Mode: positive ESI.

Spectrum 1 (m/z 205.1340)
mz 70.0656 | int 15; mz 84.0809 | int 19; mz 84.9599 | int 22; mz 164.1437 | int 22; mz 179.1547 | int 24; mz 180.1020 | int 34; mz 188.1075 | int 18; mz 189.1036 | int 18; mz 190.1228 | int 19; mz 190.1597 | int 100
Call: Best ion formula, uncertain: C12H17N2O+. Some main peaks are unassigned, so the spectrum may be mixed. tR 199 s.

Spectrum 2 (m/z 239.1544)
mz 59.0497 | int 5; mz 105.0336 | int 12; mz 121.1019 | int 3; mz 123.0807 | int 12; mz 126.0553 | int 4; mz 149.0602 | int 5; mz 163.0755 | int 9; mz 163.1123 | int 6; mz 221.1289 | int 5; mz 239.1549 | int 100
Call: Low-mass fragments fit 121.1019 C9H13+, 59.0497 C3H7O+. Formula: undetermined. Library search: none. tR 205 s.

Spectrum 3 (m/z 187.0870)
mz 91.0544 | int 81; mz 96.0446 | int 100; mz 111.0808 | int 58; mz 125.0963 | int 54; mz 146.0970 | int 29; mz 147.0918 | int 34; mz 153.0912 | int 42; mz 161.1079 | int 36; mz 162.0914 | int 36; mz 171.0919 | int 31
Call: Best ion formula, uncertain: C11H11N2O+. This scan alone may not settle the call. tR 197 s.

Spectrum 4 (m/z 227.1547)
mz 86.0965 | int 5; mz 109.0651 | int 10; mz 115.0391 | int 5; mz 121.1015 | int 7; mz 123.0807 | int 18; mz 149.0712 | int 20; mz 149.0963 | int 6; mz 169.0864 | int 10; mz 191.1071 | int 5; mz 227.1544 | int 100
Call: Best ion formula, uncertain: C15H19N2+. This scan alone may not settle the call. tR 202 s.

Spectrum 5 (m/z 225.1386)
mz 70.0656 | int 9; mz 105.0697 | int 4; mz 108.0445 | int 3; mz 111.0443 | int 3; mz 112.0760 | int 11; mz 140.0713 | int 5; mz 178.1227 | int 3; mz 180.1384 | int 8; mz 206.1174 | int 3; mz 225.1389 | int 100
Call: Best ion formula, uncertain: C15H17N2+. Possibly formed in the source. tR 198 s.

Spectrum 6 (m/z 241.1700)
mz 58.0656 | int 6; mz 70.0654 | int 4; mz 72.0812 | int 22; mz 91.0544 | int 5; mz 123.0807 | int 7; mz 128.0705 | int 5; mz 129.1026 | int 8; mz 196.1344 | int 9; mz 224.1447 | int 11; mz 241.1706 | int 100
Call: Best ion formula, uncertain: C16H21N2+. (p = 0.87). tR 203 s.
Peak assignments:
- 241.1706 C16H21N2+ precursor
- 224.1447 C16H18N+ (loss of NH3)
- 91.0544 C7H7+
- 72.0812 C4H10N+
- 70.0654 C4H8N+
- 58.0656 C3H8N+

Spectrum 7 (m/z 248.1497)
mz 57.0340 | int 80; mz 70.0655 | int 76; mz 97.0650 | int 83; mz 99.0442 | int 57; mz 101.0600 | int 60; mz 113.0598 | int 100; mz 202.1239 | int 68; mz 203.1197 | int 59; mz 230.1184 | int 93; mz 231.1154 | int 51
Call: Best ion formula, uncertain: C11H22NO5+. This scan alone may not settle the call. (p = 0.77). tR 203 s.
Peak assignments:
- 113.0598 C6H9O2+
- 101.0600 C5H9O2+
- 99.0442 C5H7O2+
- 97.0650 C6H9O+
- 70.0655 C4H8N+
- 57.0340 C3H5O+

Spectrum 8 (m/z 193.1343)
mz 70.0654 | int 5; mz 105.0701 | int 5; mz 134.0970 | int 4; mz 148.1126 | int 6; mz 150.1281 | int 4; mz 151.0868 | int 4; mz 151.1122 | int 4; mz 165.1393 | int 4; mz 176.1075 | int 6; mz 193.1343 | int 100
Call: Best ion formula, uncertain: C11H17N2O+. (p = 0.82). tR 206 s.
Peak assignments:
- 193.1343 C11H17N2O+ precursor
- 176.1075 C11H14NO+ (loss of NH3)
- 165.1393 C10H17N2+ (loss of CO)
- 151.1122 C10H15O+ (loss of CH2N2)
- 151.0868 C8H11N2O+ (loss of C3H6)
- 150.1281 C10H16N+ (loss of HNCO)
- 148.1126 C10H14N+ (loss of CH3NO)
- 134.0970 C9H12N+ (loss of C2H5NO)
- 105.0701 C8H9+ (loss of C3H8N2O)
- 70.0654 C4H8N+

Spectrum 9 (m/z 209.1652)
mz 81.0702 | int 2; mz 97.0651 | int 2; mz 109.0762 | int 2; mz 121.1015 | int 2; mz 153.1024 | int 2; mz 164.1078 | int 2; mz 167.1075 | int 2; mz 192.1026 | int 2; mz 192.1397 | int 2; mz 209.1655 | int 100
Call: Best ion formula, uncertain: C12H21N2O+. (p = 0.59). tR 209 s.
Peak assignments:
- 209.1655 C12H21N2O+ precursor
- 192.1397 C12H18NO+ (loss of NH3)
- 164.1078 C10H14NO+ (loss of C2H7N)
- 153.1024 C8H13N2O+ (loss of C4H8)
- 121.1015 C9H13+ (loss of C3H8N2O)
- 109.0762 C6H9N2+
- 97.0651 C6H9O+
- 81.0702 C6H9+
Structure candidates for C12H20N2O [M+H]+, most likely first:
- 0.13 Ammodendrine, CC(=O)N1C=C(C2CCCCN2)CCC1
- 0.87 none of these

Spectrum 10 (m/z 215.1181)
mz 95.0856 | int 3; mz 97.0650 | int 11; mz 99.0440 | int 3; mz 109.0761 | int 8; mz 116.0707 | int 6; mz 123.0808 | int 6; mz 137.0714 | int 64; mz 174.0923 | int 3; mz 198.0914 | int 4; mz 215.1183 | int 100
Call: Tentatively Butrepyrazinone, Cc1nc(Cc2ccccc2)c(=O)[nH]c1C or a related isomer (C13H14N2O, [M+H]+). (p = 0.51). tR 201 s.
Peak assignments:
- 215.1183 C13H15N2O+ precursor
- 198.0914 C13H12NO+ (loss of NH3)
- 174.0923 C11H12NO+ (loss of C2H3N)
- 137.0714 C7H9N2O+ (loss of C6H6)
- 123.0808 C8H11O+ (loss of C5H4N2)
- 109.0761 C6H9N2+
- 97.0650 C6H9O+
- 95.0856 C7H11+
Structure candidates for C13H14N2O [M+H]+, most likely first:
- 0.39 Butrepyrazinone, Cc1nc(Cc2ccccc2)c(=O)[nH]c1C
- 0.04 5-benzyl-4,6-dimethyl-1H-pyrimidin-2-one, Cc1nc(=O)[nH]c(C)c1Cc1ccccc1
- 0.57 none of these

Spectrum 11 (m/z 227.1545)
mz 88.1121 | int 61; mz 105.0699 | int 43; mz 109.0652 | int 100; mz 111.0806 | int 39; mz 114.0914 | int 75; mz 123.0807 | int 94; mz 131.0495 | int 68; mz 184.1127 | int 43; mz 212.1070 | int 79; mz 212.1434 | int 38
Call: Best ion formula, uncertain: C15H19N2+. This scan alone may not settle the call. Some main peaks are unassigned, so the spectrum may be mixed. tR 203 s.

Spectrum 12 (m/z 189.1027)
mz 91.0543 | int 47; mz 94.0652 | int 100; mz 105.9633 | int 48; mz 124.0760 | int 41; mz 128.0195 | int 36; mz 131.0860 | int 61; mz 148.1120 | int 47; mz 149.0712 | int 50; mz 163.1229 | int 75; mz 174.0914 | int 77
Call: Ion C11H13N2O+, likely [M+H]+ of C11H12N2O; structure open. This scan alone may not settle the call. (p = 0.71). tR 206 s.
Peak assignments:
- 149.0712 C8H9N2O+ (loss of C3H4)
- 131.0860 C10H11+ (loss of CH2N2O)
- 124.0760 C7H10NO+ (loss of C4H3N)
- 94.0652 C6H8N+ (loss of C5H5NO)
- 91.0543 C7H7+ (loss of C4H6N2O)

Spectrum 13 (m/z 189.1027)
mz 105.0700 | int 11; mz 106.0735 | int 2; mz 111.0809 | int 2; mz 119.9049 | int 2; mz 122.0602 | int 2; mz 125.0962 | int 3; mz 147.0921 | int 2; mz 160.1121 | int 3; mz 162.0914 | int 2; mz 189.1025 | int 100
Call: Ion formula C11H13N2O+; adduct and structure open. This scan alone may not settle the call. (p = 0.94). tR 203 s.
Peak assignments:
- 189.1025 C11H13N2O+ precursor
- 162.0914 C10H12NO+ (loss of HCN)
- 147.0921 C9H11N2+ (loss of C2H2O)
- 122.0602 C7H8NO+ (loss of C4H5N)
- 111.0809 C7H11O+ (loss of C4H2N2)
- 105.0700 C8H9+ (loss of C3H4N2O)

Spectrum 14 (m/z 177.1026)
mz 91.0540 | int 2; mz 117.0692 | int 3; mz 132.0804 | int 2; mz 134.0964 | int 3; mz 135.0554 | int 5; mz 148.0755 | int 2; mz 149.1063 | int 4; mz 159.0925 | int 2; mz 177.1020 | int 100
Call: Ion C10H13N2O+, likely [M+H]+ of C10H12N2O; structure open. (p = 0.85). tR 201 s.
Peak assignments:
- 177.1020 C10H13N2O+ precursor
- 159.0925 C10H11N2+ (loss of H2O)
- 148.0755 C9H10NO+ (loss of CH3N)
- 135.0554 C7H7N2O+ (loss of C3H6)
- 134.0964 C9H12N+ (loss of HNCO)
- 132.0804 C9H10N+ (loss of CH3NO)
- 117.0692 C9H9+ (loss of CH4N2O)
- 91.0540 C7H7+ (loss of C3H6N2O)

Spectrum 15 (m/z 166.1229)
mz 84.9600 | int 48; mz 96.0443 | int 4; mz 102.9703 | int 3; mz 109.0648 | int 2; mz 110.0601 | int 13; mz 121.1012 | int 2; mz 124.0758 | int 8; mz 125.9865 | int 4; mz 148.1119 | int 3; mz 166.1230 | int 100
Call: Best ion formula, uncertain: C10H16NO+. tR 206 s.

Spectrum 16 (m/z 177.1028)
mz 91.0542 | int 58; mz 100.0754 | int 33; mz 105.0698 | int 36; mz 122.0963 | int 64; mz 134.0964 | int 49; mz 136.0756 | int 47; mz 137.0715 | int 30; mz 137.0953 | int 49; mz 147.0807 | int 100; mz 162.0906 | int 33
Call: Best ion formula, uncertain: C10H13N2O+. (p = 0.62). tR 200 s.
Peak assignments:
- 137.0715 C7H9N2O+ (loss of C3H4)
- 136.0756 C8H10NO+ (loss of C2H3N)
- 134.0964 C9H12N+ (loss of HNCO)
- 122.0963 C8H12N+ (loss of C2HNO)
- 105.0698 C8H9+ (loss of C2H4N2O)
- 100.0754 C5H10NO+ (loss of C5H3N)
- 91.0542 C7H7+ (loss of C3H6N2O)

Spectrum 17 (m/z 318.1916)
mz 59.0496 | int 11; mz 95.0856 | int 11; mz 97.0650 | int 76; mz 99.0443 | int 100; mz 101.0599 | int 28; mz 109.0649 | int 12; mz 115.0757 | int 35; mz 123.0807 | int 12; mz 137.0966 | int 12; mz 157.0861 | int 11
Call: Ion C15H28NO6+, likely [M+NH4]+ of C15H24O6; structure open. (p = 0.90). tR 204 s.
Peak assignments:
- 157.0861 C8H13O3+
- 137.0966 C9H13O+
- 123.0807 C8H11O+
- 115.0757 C6H11O2+
- 109.0649 C7H9O+
- 101.0599 C5H9O2+
- 99.0443 C5H7O2+
- 97.0650 C6H9O+
- 95.0856 C7H11+
- 59.0496 C3H7O+
Structure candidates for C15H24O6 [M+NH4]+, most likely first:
- 0.11 CC=COC1C(C2COC(C)(C)O2)OC2OC(C)(C)OC21
- 0.89 none of these

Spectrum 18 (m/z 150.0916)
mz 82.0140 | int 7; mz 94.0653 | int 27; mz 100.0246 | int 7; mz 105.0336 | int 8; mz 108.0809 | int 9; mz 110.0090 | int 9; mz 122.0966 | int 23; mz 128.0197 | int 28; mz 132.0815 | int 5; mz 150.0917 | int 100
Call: Ion formula C9H12NO+; adduct and structure open. (p = 0.96). tR 198 s.
Peak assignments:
- 150.0917 C9H12NO+ precursor
- 132.0815 C9H10N+ (loss of H2O)
- 122.0966 C8H12N+ (loss of CO)
- 108.0809 C7H10N+ (loss of C2H2O)
- 105.0336 C7H5O+ (loss of C2H7N)
- 94.0653 C6H8N+ (loss of C3H4O)

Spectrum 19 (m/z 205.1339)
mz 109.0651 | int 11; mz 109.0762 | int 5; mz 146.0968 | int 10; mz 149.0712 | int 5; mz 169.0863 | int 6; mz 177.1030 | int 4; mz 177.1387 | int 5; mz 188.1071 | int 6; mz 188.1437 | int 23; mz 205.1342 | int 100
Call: Ion formula C12H17N2O+; adduct and structure open. (p = 0.97). tR 202 s.
Peak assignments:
- 205.1342 C12H17N2O+ precursor
- 188.1071 C12H14NO+ (loss of NH3)
- 177.1387 C11H17N2+ (loss of CO)
- 177.1030 C10H13N2O+ (loss of C2H4)
- 149.0712 C8H9N2O+ (loss of C4H8)
- 146.0968 C10H12N+ (loss of C2H5NO)
- 109.0762 C6H9N2+ (loss of C6H8O)
- 109.0651 C7H9O+ (loss of C5H8N2)

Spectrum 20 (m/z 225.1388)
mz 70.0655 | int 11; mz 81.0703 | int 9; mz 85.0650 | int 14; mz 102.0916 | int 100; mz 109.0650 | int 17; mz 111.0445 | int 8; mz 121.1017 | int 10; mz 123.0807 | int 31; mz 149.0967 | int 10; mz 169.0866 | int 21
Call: Best ion formula, uncertain: C15H17N2+. Possibly formed in the source. Some main peaks are unassigned, so the spectrum may be mixed. tR 197 s.

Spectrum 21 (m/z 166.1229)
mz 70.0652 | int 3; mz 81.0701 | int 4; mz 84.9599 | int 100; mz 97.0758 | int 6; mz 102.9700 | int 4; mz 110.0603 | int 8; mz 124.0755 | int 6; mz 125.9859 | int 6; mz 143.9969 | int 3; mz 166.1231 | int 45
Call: Best ion formula, uncertain: C10H16NO+. Some main peaks are unassigned, so the spectrum may be mixed. tR 200 s.

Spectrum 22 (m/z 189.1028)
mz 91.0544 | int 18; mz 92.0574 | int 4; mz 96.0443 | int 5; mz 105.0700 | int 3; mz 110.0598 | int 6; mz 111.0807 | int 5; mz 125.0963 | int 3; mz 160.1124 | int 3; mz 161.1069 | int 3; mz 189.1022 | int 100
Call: Ion formula C11H13N2O+; adduct and structure open. This scan alone may not settle the call. (p = 0.92). tR 208 s.
Peak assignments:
- 189.1022 C11H13N2O+ precursor
- 161.1069 C10H13N2+ (loss of CO)
- 111.0807 C7H11O+ (loss of C4H2N2)
- 110.0598 C6H8NO+ (loss of C5H5N)
- 105.0700 C8H9+ (loss of C3H4N2O)
- 96.0443 C5H6NO+ (loss of C6H7N)
- 91.0544 C7H7+ (loss of C4H6N2O)

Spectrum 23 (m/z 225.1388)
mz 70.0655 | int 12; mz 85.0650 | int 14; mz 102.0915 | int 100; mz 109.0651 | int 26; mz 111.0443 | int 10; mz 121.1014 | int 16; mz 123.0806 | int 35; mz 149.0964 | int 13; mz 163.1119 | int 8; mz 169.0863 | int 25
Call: Best ion formula, uncertain: C15H17N2+. Possibly formed in the source. Some main peaks are unassigned, so the spectrum may be mixed. tR 197 s.

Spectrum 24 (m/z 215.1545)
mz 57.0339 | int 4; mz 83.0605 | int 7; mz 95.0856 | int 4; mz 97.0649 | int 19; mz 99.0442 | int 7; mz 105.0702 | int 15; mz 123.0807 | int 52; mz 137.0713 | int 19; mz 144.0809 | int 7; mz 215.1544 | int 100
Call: Best ion formula, uncertain: C14H19N2+. This spectrum alone may not be enough to confirm it. tR 206 s.

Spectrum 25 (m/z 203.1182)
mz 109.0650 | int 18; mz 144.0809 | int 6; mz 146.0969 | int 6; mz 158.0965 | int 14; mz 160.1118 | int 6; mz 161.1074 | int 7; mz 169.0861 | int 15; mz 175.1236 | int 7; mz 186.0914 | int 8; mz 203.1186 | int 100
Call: Best ion formula, uncertain: C12H15N2O+. (p = 0.79). tR 204 s.
Peak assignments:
- 203.1186 C12H15N2O+ precursor
- 186.0914 C12H12NO+ (loss of NH3)
- 175.1236 C11H15N2+ (loss of CO)
- 161.1074 C10H13N2+ (loss of C2H2O)
- 160.1118 C11H14N+ (loss of HNCO)
- 158.0965 C11H12N+ (loss of CH3NO)
- 146.0969 C10H12N+ (loss of C2H3NO)
- 144.0809 C10H10N+ (loss of C2H5NO)
- 109.0650 C7H9O+ (loss of C5H6N2)

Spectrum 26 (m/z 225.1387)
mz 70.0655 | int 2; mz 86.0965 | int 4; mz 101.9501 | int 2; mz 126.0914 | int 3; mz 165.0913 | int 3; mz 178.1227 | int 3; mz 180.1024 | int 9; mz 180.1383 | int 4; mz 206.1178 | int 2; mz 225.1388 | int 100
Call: Low-mass fragments fit 86.0965 C5H12N+. Commonly read as 86.0965 (leucine or isoleucine immonium), though other structures fit. Formula: undetermined. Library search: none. tR 207 s.

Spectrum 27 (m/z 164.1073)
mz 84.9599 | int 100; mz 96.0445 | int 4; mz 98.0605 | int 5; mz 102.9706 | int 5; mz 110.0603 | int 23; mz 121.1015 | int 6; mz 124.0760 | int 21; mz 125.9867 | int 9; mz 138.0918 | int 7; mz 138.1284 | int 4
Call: Ion formula C10H14NO+; adduct and structure open. This scan alone may not settle the call. Some main peaks are unassigned, so the spectrum may be mixed. tR 201 s.

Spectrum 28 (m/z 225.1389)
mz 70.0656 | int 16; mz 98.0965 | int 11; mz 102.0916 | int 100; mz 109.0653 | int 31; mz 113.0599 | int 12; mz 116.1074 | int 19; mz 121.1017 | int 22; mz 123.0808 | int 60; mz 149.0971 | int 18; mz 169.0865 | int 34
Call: Best ion formula, uncertain: C15H17N2+. Possibly formed in the source. Some main peaks are unassigned, so the spectrum may be mixed. tR 197 s.

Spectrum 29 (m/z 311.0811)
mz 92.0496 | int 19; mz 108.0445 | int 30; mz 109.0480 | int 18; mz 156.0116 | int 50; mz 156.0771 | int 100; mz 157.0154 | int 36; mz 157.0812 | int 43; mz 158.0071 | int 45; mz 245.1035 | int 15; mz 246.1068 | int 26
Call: [M+H]+ of C12H14N4O4S, probably Sulfadimethoxine, COc1cc(NS(=O)(=O)c2ccc(N)cc2)nc(OC)n1. Class: Benzene and substituted derivatives. (p = 0.76). tR 205 s.
Peak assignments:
- 245.1035 C12H13N4O2+ (loss of H2O2S)
- 156.0771 C6H10N3O2+ from *Nc1cc(OC)nc(OC)n1
- 156.0116 C6H6NO2S+ from *S(=O)(=O)c1ccc(N)cc1
- 108.0445 C6H6NO+
- 92.0496 C6H6N+ from *c1ccc(N)cc1
Structure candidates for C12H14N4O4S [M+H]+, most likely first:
- 0.76 Sulfadimethoxine, COc1cc(NS(=O)(=O)c2ccc(N)cc2)nc(OC)n1
- 0.09 sulphamoprine, COc1cc(OC)nc(NS(=O)(=O)c2ccc(N)cc2)n1
- 0.05 Sulfadoxine, COc1ncnc(NS(=O)(=O)c2ccc(N)cc2)c1OC
- 0.10 none of these

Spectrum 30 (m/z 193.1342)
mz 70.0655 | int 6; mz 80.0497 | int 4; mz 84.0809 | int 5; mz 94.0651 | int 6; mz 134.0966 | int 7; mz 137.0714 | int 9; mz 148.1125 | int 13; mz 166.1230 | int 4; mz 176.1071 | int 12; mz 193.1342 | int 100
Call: Best ion formula, uncertain: C11H17N2O+. (p = 0.88). tR 200 s.
Peak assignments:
- 193.1342 C11H17N2O+ precursor
- 176.1071 C11H14NO+ (loss of NH3)
- 166.1230 C10H16NO+ (loss of HCN)
- 148.1125 C10H14N+ (loss of CH3NO)
- 137.0714 C7H9N2O+ (loss of C4H8)
- 134.0966 C9H12N+ (loss of C2H5NO)
- 94.0651 C6H8N+ (loss of C5H9NO)
- 84.0809 C5H10N+
- 80.0497 C5H6N+
- 70.0655 C4H8N+

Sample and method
Organism or sample type: Homo sapiens
MS platform: Q Exactive
Study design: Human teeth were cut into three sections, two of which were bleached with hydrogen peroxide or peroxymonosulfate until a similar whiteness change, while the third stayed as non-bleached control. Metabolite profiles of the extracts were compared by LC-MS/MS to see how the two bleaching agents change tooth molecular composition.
Material: tooth crown (enamel and dentin)
Method: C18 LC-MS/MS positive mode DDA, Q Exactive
Treatment: hydrogen peroxide bleaching
Dataset: phase 3 300 human teeth samples
Tags: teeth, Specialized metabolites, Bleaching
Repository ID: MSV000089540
